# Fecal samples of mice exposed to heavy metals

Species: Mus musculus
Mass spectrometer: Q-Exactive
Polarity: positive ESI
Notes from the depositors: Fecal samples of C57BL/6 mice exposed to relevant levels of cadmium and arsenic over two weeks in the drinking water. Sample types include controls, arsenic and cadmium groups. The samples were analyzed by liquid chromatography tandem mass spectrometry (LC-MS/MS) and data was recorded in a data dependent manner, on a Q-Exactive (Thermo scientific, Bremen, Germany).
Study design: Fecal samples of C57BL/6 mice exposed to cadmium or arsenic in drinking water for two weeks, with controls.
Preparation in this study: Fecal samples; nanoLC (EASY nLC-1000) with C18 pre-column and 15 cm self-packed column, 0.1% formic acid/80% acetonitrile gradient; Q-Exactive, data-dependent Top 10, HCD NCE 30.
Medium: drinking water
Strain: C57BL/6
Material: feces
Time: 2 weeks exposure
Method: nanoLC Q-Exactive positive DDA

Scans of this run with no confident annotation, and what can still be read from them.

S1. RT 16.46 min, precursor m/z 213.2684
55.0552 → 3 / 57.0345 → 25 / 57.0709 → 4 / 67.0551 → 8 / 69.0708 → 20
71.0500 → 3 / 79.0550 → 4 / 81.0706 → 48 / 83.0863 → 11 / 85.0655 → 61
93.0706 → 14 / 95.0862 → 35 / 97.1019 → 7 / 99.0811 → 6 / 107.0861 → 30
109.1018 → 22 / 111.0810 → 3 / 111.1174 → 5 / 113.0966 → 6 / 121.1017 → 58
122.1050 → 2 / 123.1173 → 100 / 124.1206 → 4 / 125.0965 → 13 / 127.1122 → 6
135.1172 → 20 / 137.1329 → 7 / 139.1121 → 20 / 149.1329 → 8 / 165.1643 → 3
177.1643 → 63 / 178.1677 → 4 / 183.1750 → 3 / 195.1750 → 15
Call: No confident formula. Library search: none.

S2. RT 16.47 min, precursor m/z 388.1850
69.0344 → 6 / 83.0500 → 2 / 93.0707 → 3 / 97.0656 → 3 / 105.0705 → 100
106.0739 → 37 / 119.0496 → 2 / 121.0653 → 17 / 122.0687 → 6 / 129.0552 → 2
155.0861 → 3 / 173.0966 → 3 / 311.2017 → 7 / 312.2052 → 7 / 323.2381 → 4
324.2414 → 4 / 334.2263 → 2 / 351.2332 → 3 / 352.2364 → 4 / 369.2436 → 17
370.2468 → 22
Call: Likely formula C22H26O6 ([M+H]+, ion C22H27O6+). What was isolated is the M+1 isotope of that ion.

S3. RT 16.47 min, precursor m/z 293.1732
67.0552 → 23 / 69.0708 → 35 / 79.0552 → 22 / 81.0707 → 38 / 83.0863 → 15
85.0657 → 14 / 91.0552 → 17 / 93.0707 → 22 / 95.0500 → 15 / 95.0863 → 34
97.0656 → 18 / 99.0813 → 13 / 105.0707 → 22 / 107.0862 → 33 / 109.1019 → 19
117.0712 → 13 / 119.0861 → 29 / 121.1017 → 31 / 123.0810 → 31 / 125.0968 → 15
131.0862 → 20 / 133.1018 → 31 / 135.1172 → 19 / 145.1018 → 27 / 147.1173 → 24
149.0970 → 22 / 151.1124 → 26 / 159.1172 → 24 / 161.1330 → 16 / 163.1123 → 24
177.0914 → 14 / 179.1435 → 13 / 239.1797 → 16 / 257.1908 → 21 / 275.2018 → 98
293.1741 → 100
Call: Likely formula C15H26O4 ([M+Na]+, ion C15H26NaO4+).
Assigned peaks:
- m/z 293.1741 C15H26NaO4+ (precursor)
- m/z 179.1435 C12H19O+
- m/z 163.1123 C11H15O+
- m/z 161.1330 C12H17+
- m/z 159.1172 C12H15+
- m/z 151.1124 C10H15O+
- m/z 149.0970 C10H13O+
- m/z 147.1173 C11H15+
- m/z 145.1018 C11H13+
- m/z 135.1172 C10H15+
- m/z 133.1018 C10H13+
- m/z 131.0862 C10H11+
- m/z 125.0968 C8H13O+
- m/z 123.0810 C8H11O+
- m/z 121.1017 C9H13+
- m/z 119.0861 C9H11+
- m/z 117.0712 C9H9+
- m/z 109.1019 C8H13+
- m/z 107.0862 C8H11+
- m/z 105.0707 C8H9+
- m/z 99.0813 C6H11O+
- m/z 97.0656 C6H9O+
- m/z 95.0863 C7H11+
- m/z 95.0500 C6H7O+
- m/z 93.0707 C7H9+
- m/z 91.0552 C7H7+
- m/z 85.0657 C5H9O+
- m/z 83.0863 C6H11+
- m/z 81.0707 C6H9+
- m/z 79.0552 C6H7+
- m/z 69.0708 C5H9+
- m/z 67.0552 C5H7+

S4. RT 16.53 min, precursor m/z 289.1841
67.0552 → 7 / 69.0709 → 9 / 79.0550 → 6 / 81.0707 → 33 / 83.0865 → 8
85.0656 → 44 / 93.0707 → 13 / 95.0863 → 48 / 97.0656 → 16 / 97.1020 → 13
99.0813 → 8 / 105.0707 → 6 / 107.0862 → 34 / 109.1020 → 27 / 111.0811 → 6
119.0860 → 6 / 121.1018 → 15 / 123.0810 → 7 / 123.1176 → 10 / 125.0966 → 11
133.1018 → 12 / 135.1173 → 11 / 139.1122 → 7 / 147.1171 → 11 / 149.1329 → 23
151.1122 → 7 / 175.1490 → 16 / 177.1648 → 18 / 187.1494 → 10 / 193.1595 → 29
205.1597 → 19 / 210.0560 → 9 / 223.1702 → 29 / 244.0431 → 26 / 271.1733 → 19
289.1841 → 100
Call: Neutral losses: H2O to 271.1733. Candidate ion formulas, none certain: C15H29O3S+, score 0.74. Under C15H29O3S+: fragment formulas: 271.1733 C15H27O2S+, 223.1702 C14H23O2+, 205.1597 C14H21O+, 193.1595 C13H21O+, 187.1494 C14H19+, 177.1648 C13H21+, 175.1490 C13H19+, 151.1122 C10H15O+, 149.1329 C11H17+, 147.1171 C11H15+, 139.1122 C9H15O+, 135.1173 C10H15+, 133.1018 C10H13+, 125.0966 C8H13O+, 123.1176 C9H15+, 123.0810 C8H11O+, 121.1018 C9H13+, 119.0860 C9H11+, 111.0811 C7H11O+, 109.1020 C8H13+, 107.0862 C8H11+, 105.0707 C8H9+, 99.0813 C6H11O+, 97.1020 C7H13+, 97.0656 C6H9O+, 95.0863 C7H11+, 93.0707 C7H9+, 85.0656 C5H9O+, 83.0865 C6H11+, 81.0707 C6H9+, 79.0550 C6H7+, 69.0709 C5H9+, 67.0552 C5H7+. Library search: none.

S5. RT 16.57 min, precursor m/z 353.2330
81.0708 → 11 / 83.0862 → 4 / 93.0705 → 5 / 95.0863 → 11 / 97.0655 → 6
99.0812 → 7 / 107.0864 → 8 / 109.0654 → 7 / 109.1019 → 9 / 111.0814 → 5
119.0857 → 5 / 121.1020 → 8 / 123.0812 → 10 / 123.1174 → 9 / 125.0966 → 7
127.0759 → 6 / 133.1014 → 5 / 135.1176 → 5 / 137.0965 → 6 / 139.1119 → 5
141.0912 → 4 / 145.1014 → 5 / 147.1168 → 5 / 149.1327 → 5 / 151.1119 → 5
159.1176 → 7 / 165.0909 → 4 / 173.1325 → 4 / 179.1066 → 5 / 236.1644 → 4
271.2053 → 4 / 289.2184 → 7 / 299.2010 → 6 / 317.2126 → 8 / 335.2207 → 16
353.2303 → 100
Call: Neutral losses: 2 H2O to 317.2126, 3 H2O to 299.2010, CH2O2 + H2O to 289.2184. Fragments with one fitting formula: 159.1176 C12H15+, 149.1327 C11H17+, 145.1014 C11H13+, 135.1176 C10H15+, 133.1014 C10H13+, 123.1174 C9H15+, 123.0812 C8H11O+, 121.1020 C9H13+, 119.0857 C9H11+, 111.0814 C7H11O+, 109.1019 C8H13+, 109.0654 C7H9O+, 107.0864 C8H11+, 99.0812 C6H11O+, 97.0655 C6H9O+, 95.0863 C7H11+, 93.0705 C7H9+, 83.0862 C6H11+, 81.0708 C6H9+. No confident formula. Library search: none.

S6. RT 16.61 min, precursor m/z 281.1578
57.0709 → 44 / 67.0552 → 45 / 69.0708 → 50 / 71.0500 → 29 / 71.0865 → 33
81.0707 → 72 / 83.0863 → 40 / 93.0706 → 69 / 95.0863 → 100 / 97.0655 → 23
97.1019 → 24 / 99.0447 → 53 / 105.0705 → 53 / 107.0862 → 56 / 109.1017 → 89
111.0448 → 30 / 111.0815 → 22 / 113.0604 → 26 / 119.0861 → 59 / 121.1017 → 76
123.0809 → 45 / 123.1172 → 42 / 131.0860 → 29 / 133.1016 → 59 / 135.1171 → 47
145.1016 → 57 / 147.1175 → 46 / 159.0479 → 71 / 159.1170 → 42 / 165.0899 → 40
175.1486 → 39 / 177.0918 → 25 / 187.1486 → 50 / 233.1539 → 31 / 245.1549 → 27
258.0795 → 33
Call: Candidate ion formulas, none certain: C16H25O2S+, score 0.88. Under C16H25O2S+: assigned ions: 245.1549 C16H21O2+, 233.1539 C15H21O2+, 187.1486 C14H19+, 177.0918 C11H13O2+, 175.1486 C13H19+, 159.1170 C12H15+, 159.0479 C7H11O2S+, 147.1175 C11H15+, 145.1016 C11H13+, 135.1171 C10H15+, 133.1016 C10H13+, 131.0860 C10H11+, 123.1172 C9H15+, 123.0809 C8H11O+, 121.1017 C9H13+, 119.0861 C9H11+, 113.0604 C6H9O2+, 111.0815 C7H11O+, 111.0448 C6H7O2+, 109.1017 C8H13+, 107.0862 C8H11+, 105.0705 C8H9+, 99.0447 C5H7O2+, 97.1019 C7H13+, 97.0655 C6H9O+, 95.0863 C7H11+, 93.0706 C7H9+, 83.0863 C6H11+, 81.0707 C6H9+, 71.0865 C5H11+, 71.0500 C4H7O+, 69.0708 C5H9+, 67.0552 C5H7+, 57.0709 C4H9+. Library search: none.

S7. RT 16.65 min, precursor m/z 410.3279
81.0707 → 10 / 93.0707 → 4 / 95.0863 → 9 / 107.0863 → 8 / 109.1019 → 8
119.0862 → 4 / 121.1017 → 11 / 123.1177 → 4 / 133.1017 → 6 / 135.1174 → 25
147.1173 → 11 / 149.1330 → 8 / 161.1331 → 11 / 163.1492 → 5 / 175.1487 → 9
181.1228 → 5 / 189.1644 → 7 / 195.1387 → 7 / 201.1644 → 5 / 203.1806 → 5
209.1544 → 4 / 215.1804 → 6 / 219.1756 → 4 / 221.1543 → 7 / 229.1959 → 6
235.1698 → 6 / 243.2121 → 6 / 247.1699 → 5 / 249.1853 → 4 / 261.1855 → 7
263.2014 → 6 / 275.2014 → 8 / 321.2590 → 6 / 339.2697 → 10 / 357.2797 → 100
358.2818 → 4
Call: [M+NH4]+ of C24H40O4; probably Deoxycholic acid, CC(CCC(=O)O)C1CCC2C3CCC4CC(O)CCC4(C)C3CC(O)C12C or a near isomer.
Assigned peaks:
- m/z 357.2797 C24H37O2+ loss of 2 H2O + NH3
- m/z 339.2697 C24H35O+ loss of H9NO3
- m/z 321.2590 C24H33+ loss of H11NO4
- m/z 263.2014 C17H27O2+
- m/z 249.1853 C16H25O2+
- m/z 235.1698 C15H23O2+
- m/z 221.1543 C14H21O2+
- m/z 219.1756 C15H23O+
- m/z 215.1804 C16H23+
- m/z 209.1544 C13H21O2+
- m/z 203.1806 C15H23+
- m/z 201.1644 C15H21+
- m/z 195.1387 C12H19O2+
- m/z 189.1644 C14H21+
- m/z 181.1228 C11H17O2+
- m/z 175.1487 C13H19+
- m/z 163.1492 C12H19+
- m/z 161.1331 C12H17+
- m/z 149.1330 C11H17+
- m/z 147.1173 C11H15+
- m/z 135.1174 C10H15+
- m/z 133.1017 C10H13+
- m/z 121.1017 C9H13+
- m/z 109.1019 C8H13+
- m/z 107.0863 C8H11+
- m/z 95.0863 C7H11+
- m/z 93.0707 C7H9+
- m/z 81.0707 C6H9+
Ranked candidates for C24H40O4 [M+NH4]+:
- Deoxycholic acid, CC(CCC(=O)O)C1CCC2C3CCC4CC(O)CCC4(C)C3CC(O)C12C 0.41
- Hyodeoxycholic acid, CC(CCC(=O)O)C1CCC2C3CC(O)C4CC(O)CCC4(C)C3CCC12C 0.08
- ChenoDeoxyCholic acid, CC(CCC(=O)O)C1CCC2C3C(O)CC4CC(O)CCC4(C)C3CCC12C 0.08
- CC(CCC(=O)O)C1CCC2C3CCC4CC(O)CCC4(C)C3C(O)CC12C 0.04
- 11beta,12beta-Dihydroxy-5beta-cholan-24-oic Acid, CC(CCC(=O)O)C1CCC2C3CCC4CCCCC4(C)C3C(O)C(O)C12C 0.04
- something else 0.35

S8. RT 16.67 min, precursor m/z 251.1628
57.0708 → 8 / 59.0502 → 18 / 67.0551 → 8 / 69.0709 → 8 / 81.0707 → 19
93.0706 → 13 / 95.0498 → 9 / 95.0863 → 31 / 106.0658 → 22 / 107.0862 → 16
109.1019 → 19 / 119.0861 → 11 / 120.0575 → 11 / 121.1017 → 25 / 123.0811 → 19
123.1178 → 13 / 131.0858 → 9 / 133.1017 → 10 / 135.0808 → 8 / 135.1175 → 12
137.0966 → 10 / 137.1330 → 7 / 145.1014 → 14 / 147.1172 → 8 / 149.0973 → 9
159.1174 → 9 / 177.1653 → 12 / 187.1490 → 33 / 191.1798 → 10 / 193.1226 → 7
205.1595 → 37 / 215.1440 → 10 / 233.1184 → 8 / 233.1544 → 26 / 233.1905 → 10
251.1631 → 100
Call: Likely formula C13H24O3 ([M+Na]+, ion C13H24NaO3+). This ion alone may not settle the call.
Assigned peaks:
- m/z 251.1631 C13H24NaO3+ (precursor)
- m/z 177.1653 C13H21+ loss of H3NaO3
- m/z 159.1174 C12H15+ loss of CH9NaO3
- m/z 149.0973 C10H13O+
- m/z 147.1172 C11H15+
- m/z 145.1014 C11H13+
- m/z 137.1330 C10H17+
- m/z 137.0966 C9H13O+
- m/z 135.1175 C10H15+
- m/z 135.0808 C9H11O+
- m/z 133.1017 C10H13+
- m/z 131.0858 C10H11+
- m/z 123.1178 C9H15+
- m/z 123.0811 C8H11O+
- m/z 121.1017 C9H13+
- m/z 119.0861 C9H11+
- m/z 109.1019 C8H13+
- m/z 107.0862 C8H11+
- m/z 95.0863 C7H11+
- m/z 95.0498 C6H7O+
- m/z 93.0706 C7H9+
- m/z 81.0707 C6H9+
- m/z 69.0709 C5H9+
- m/z 67.0551 C5H7+
- m/z 59.0502 C3H7O+
- m/z 57.0708 C4H9+

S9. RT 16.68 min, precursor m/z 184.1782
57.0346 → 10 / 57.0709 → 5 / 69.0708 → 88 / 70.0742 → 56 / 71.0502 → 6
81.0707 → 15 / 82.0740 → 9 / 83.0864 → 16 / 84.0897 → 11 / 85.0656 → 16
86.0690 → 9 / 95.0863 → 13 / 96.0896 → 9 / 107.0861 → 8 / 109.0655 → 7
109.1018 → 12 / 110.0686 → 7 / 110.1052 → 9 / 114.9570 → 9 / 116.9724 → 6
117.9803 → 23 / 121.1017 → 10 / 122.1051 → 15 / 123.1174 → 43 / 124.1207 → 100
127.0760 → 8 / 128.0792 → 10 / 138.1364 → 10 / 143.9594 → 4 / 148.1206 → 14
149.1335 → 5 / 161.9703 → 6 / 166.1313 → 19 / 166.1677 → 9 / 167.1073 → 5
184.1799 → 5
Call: The ion is C12H23O+. What was isolated is the M+1 isotope of that ion.

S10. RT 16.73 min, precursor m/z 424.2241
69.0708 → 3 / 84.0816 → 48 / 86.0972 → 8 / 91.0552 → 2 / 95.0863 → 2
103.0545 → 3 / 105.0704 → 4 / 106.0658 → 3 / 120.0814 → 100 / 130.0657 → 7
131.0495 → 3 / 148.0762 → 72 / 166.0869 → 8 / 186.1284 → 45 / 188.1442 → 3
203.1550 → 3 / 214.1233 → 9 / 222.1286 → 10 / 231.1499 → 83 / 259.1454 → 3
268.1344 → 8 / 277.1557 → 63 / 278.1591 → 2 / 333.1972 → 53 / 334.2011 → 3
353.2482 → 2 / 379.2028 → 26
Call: Likely formula C24H29N3O4 ([M+H]+, ion C24H30N3O4+).
Assigned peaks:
- m/z 379.2028 C23H27N2O3+ loss of CH3NO
- m/z 333.1972 C22H25N2O+ loss of C2H5NO3
- m/z 277.1557 C15H21N2O3+
- m/z 268.1344 C17H18NO2+
- m/z 231.1499 C14H19N2O+
- m/z 222.1286 C16H16N+
- m/z 214.1233 C14H16NO+
- m/z 186.1284 C13H16N+
- m/z 166.0869 C9H12NO2+
- m/z 148.0762 C9H10NO+
- m/z 130.0657 C9H8N+
- m/z 120.0814 C8H10N+
- m/z 105.0704 C8H9+
- m/z 86.0972 C5H12N+
- m/z 84.0816 C5H10N+

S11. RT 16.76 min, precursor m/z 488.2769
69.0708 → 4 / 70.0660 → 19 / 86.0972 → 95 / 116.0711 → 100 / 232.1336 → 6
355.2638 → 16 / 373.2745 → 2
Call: Likely formula C26H37N3O6 ([M+H]+, ion C26H38N3O6+).
Assigned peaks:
- m/z 232.1336 C14H18NO2+
- m/z 116.0711 C5H10NO2+
- m/z 86.0972 C5H12N+
- m/z 70.0660 C4H8N+
Ranked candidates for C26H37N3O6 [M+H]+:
- CCC(C)C(NC(=O)C(=O)Cc1ccccc1)C(=O)NC(C(=O)N1CCCC1C(=O)O)C(C)CC (in silico) 0.09
- CCC(C)C(NC(=O)C(CC(C)C)NC(=O)C(=O)Cc1ccccc1)C(=O)N1CCCC1C(=O)O (in silico) 0.03
- something else 0.88

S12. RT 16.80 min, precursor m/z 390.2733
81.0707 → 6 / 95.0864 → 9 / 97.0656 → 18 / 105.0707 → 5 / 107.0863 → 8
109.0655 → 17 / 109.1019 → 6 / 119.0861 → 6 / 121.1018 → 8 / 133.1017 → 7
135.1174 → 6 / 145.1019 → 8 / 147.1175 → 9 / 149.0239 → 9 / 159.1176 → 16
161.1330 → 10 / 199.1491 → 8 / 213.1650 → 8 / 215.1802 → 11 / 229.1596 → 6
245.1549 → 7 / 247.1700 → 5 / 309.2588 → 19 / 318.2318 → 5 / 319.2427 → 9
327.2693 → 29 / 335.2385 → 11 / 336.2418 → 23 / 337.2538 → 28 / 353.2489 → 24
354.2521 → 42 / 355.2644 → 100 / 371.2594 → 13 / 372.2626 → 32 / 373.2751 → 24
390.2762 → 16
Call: Best ion formula, uncertain: C24H37O4+. What was isolated is the M+1 isotope of that ion.

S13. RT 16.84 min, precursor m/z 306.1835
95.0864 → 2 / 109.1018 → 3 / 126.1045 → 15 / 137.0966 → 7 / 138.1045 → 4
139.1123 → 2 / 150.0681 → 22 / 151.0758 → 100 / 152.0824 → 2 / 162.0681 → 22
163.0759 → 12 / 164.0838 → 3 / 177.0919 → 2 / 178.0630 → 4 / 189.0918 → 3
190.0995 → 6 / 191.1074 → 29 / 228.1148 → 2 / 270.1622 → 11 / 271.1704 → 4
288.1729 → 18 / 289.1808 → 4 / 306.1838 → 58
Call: Neutral losses: H2O to 288.1729, 2 H2O to 270.1622. Candidate ion formulas, none certain: C16H24N3O3+, score 0.64. If right, neutral C16H23N3O3, [M+H]+. Under C16H24N3O3+: peaks explained: 288.1729 C16H22N3O2+, 270.1622 C16H20N3O+, 191.1074 C12H15O2+, 190.0995 C10H12N3O+, 163.0759 C10H11O2+, 151.0758 C9H11O2+, 137.0966 C9H13O+. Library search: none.

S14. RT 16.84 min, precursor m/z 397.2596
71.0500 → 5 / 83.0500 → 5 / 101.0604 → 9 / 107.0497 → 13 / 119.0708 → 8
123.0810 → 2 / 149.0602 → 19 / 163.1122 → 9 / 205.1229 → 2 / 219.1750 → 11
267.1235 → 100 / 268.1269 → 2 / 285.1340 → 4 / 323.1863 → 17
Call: [M+H]+ of C22H36O6, probably CC(C)(C)c1cc(CCC(=O)OCC(CO)(CO)CO)cc(C(C)(C)C)c1O.
Assigned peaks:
- m/z 323.1863 C18H27O5+ loss of C4H10O
- m/z 267.1235 C14H19O5+
- m/z 219.1750 C15H23O+ (piece *Cc1cc(C(C)(C)C)c(O)c(C(C)(C)C)c1)
- m/z 163.1122 C11H15O+
- m/z 149.0602 C9H9O2+
- m/z 119.0708 C5H11O3+ (piece *CC(CO)(CO)CO)
- m/z 107.0497 C7H7O+ hydroxybenzyl
- m/z 101.0604 C5H9O2+
- m/z 83.0500 C5H7O+
- m/z 71.0500 C4H7O+
Ranked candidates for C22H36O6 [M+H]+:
- CC(C)(C)c1cc(CCC(=O)OCC(CO)(CO)CO)cc(C(C)(C)C)c1O 0.71
- CC(C)(C)c1cc(CCC(=O)C(O)C(CO)(CO)CO)cc(C(C)(C)C)c1O 0.03
- something else 0.26

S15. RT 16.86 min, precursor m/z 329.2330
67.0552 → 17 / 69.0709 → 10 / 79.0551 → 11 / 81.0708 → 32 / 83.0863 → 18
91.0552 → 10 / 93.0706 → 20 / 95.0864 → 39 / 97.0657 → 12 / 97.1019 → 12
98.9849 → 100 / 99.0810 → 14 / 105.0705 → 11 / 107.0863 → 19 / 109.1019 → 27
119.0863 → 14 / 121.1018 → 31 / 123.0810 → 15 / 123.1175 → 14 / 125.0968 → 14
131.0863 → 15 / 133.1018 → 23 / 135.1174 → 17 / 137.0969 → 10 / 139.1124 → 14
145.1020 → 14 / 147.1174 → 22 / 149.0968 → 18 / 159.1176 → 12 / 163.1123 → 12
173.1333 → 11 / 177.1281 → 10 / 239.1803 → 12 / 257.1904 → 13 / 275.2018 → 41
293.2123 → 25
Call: The ion is C18H33O5+.
Assigned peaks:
- m/z 293.2123 C18H29O3+ loss of 2 H2O
- m/z 275.2018 C18H27O2+ loss of 3 H2O
- m/z 257.1904 C18H25O+ loss of H8O4
- m/z 239.1803 C18H23+ loss of H10O5
- m/z 177.1281 C12H17O+
- m/z 173.1333 C13H17+
- m/z 163.1123 C11H15O+
- m/z 159.1176 C12H15+
- m/z 149.0968 C10H13O+
- m/z 147.1174 C11H15+
- m/z 145.1020 C11H13+
- m/z 139.1124 C9H15O+
- m/z 137.0969 C9H13O+
- m/z 135.1174 C10H15+
- m/z 133.1018 C10H13+
- m/z 131.0863 C10H11+
- m/z 125.0968 C8H13O+
- m/z 123.1175 C9H15+
- m/z 123.0810 C8H11O+
- m/z 121.1018 C9H13+
- m/z 119.0863 C9H11+
- m/z 109.1019 C8H13+
- m/z 107.0863 C8H11+
- m/z 105.0705 C8H9+
- m/z 99.0810 C6H11O+
- m/z 97.1019 C7H13+
- m/z 97.0657 C6H9O+
- m/z 95.0864 C7H11+
- m/z 93.0706 C7H9+
- m/z 91.0552 C7H7+
- m/z 83.0863 C6H11+
- m/z 81.0708 C6H9+
- m/z 79.0551 C6H7+
- m/z 69.0709 C5H9+
- m/z 67.0552 C5H7+

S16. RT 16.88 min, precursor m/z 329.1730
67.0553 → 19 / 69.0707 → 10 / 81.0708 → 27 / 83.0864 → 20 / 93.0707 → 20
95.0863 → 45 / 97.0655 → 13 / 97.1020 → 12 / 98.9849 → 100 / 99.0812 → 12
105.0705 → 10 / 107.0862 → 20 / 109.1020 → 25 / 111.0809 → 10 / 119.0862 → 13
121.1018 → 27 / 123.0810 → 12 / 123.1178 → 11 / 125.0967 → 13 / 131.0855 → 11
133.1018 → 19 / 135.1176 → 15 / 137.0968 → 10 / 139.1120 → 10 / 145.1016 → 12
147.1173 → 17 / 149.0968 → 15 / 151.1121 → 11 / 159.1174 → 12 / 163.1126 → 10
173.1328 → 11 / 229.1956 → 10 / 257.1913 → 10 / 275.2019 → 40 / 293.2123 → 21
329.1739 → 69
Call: [M+Na]+ of C18H26O4; best candidate, uncertain: 5'-Carboxy-gamma-chromanol, Cc1c(O)cc2c(c1C)OC(C)(CCCC(C)C(=O)O)CC2. This ion alone may not settle the call.
Assigned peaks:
- m/z 329.1739 C18H26NaO4+ (precursor)
- m/z 173.1328 C13H17+
- m/z 163.1126 C11H15O+
- m/z 159.1174 C12H15+
- m/z 151.1121 C10H15O+
- m/z 149.0968 C10H13O+
- m/z 147.1173 C11H15+
- m/z 145.1016 C11H13+
- m/z 139.1120 C9H15O+
- m/z 137.0968 C9H13O+
- m/z 135.1176 C10H15+
- m/z 133.1018 C10H13+
- m/z 131.0855 C10H11+
- m/z 125.0967 C8H13O+
- m/z 123.1178 C9H15+
- m/z 123.0810 C8H11O+
- m/z 121.1018 C9H13+
- m/z 119.0862 C9H11+
- m/z 111.0809 C7H11O+
- m/z 109.1020 C8H13+
- m/z 107.0862 C8H11+
- m/z 105.0705 C8H9+
- m/z 99.0812 C6H11O+
- m/z 97.1020 C7H13+
- m/z 97.0655 C6H9O+
- m/z 95.0863 C7H11+
- m/z 93.0707 C7H9+
- m/z 83.0864 C6H11+
- m/z 81.0708 C6H9+
- m/z 69.0707 C5H9+
- m/z 67.0553 C5H7+
